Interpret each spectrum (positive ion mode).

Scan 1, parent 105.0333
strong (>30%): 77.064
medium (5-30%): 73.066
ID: Tentative composition C7H5O+. This scan alone may not settle the call. Some main peaks are unassigned, so the spectrum may be mixed. It comes off at 9.5 min.

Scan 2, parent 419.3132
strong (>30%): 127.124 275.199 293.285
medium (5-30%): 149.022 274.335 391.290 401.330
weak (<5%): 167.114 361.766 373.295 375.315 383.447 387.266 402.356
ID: Tentative composition C26H43O4+. This scan alone may not settle the call. Confidence 0.80. It comes off at 10.5 min.
Fragment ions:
- 275.199 C18H27O2+ loss of C8H16O2
- 293.285 C20H37O+ loss of C6H6O3
Structure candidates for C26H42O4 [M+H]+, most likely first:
- Diisononyl phthalate, CC(C)CCCCCCOC(=O)c1ccccc1C(=O)OCCCCCCC(C)C, p=0.11
- Dinonyl phthalate, CCCCCCCCCOC(=O)c1ccccc1C(=O)OCCCCCCCCC, p=0.03
- not listed, p=0.86

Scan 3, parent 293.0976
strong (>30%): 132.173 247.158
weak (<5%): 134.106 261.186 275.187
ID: Tentative composition C10H17N2O8+. Another ion of the same compound would help confirm this. Some main peaks are unassigned, so the spectrum may be mixed. It comes off at 9.0 min.

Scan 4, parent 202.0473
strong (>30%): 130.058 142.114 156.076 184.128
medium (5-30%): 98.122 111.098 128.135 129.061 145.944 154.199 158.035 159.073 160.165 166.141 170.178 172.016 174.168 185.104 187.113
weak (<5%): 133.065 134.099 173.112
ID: Ion formula C9H9NNaO3+; adduct and structure open. Another ion of the same compound would help confirm this. Some main peaks are unassigned, so the spectrum may be mixed. It comes off at 9.5 min.

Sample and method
Source: Homo sapiens
MS platform: LTQ Orbitrap Velos (Thermo Scientific)
Material: maternal plasma
Title: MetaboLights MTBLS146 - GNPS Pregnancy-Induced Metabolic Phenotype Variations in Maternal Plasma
